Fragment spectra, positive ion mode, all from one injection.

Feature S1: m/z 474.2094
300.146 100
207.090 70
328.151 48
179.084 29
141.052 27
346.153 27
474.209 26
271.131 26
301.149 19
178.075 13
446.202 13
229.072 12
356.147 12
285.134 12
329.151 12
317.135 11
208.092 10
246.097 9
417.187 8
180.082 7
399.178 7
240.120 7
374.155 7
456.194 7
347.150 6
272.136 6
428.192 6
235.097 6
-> Likely Valeryl-4-hydroxyvalsartan, CC(O)CCC(=O)N(Cc1ccc(-c2ccccc2-c2nn[nH]n2)cc1)C(C(=O)O)C(C)C (C24H29N5O4, [M+Na]+). Class: Carboxylic acids and derivatives. (p = 0.72). Observed at 5.8 min.
Fragment ions: 474.209: C24H29N5NaO4+ (precursor) | 399.178: C22H24N4NaO2+ loss of C2H5NO2 | 374.155: C19H21N5NaO2+ loss of C5H8O2 | 180.082: C13H10N+ | 141.052: C5H10NaO3+
Candidates for C24H29N5O4 [M+Na]+, with the chance of each: 72% Valeryl-4-hydroxyvalsartan, CC(O)CCC(=O)N(Cc1ccc(-c2ccccc2-c2nn[nH]n2)cc1)C(C(=O)O)C(C)C | 28% other

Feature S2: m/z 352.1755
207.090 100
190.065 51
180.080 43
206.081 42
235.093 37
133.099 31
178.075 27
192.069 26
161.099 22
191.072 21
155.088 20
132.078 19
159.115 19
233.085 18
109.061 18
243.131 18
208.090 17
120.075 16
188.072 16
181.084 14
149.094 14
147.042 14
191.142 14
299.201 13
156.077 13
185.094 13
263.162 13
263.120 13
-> Neutral losses: C8H13NO5 to 149.094. No confident formula. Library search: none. Observed at 5.8 min.

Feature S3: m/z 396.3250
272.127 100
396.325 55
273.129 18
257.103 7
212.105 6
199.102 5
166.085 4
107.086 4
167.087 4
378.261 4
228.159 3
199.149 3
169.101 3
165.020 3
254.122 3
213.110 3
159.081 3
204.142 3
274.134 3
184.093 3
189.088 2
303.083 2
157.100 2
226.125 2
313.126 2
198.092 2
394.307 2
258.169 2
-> Ion formula probably C27H42NO+. Another ion of the same compound would help confirm this. Some main peaks are unassigned, so the spectrum may be mixed. Observed at 5.9 min.

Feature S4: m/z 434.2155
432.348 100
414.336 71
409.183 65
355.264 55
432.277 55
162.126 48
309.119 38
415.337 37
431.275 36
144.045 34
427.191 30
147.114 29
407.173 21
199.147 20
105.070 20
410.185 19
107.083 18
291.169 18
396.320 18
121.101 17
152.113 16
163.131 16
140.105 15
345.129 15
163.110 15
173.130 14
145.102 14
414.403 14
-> Ion formula probably C24H28N5O3+. A better scan would help confirm this. Some main peaks are unassigned, so the spectrum may be mixed. Observed at 6.0 min.

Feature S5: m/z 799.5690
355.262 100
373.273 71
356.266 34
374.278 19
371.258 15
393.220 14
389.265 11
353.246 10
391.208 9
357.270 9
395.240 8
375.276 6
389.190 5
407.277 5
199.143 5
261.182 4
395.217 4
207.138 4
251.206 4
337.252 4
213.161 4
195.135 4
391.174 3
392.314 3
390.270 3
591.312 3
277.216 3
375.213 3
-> Ion formula probably C48H79O9+. Another ion of the same compound would help confirm this. (p = 0.64). Observed at 6.1 min.
Fragment ions: 407.277: C24H39O5+ | 395.240: C22H35O6+ | 393.220: C29H29O+ | 389.265: C24H37O4+ | 389.190: C29H25O+ | 373.273: C24H37O3+ | 371.258: C24H35O3+ | 355.262: C24H35O2+ | 353.246: C24H33O2+ | 261.182: C17H25O2+

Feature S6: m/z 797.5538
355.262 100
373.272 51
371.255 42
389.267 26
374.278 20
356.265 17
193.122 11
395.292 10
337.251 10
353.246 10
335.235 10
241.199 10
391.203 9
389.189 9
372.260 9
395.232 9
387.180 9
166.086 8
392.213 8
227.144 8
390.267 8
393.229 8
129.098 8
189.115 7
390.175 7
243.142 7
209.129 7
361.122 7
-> No confident formula. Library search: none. Observed at 6.2 min.

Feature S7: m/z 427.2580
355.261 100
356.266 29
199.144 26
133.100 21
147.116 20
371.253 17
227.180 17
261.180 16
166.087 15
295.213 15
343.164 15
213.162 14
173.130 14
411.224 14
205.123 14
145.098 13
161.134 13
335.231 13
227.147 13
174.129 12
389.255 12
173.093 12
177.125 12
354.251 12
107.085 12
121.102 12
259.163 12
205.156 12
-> Neutral losses: C5H8O4 to 295.213. By mass alone: 121.102 C9H13+. No confident formula. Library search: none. Observed at 6.2 min.

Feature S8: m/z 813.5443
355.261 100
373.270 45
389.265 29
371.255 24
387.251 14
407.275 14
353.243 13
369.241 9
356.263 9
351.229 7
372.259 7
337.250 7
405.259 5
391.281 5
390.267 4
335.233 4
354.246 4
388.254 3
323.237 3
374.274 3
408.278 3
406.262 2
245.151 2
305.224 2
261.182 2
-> Ion formula probably C48H77O10+. (p = 0.71). Observed at 6.2 min.
Fragment ions: 391.281: C24H39O4+ | 389.265: C24H37O4+ | 387.251: C24H35O4+ | 373.270: C24H37O3+ | 371.255: C24H35O3+ | 369.241: C24H33O3+ | 355.261: C24H35O2+ | 353.243: C24H33O2+ | 351.229: C24H31O2+ | 337.250: C24H33O+

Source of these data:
Organisms in the study include: Homo sapiens, Rattus norvegicus
Instrument: maXis
Preparation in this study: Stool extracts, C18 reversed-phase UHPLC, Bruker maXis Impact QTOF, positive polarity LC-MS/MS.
Sample: method: C18 RP-UHPLC, positive mode, Bruker maXis Impact; material: stool
Title: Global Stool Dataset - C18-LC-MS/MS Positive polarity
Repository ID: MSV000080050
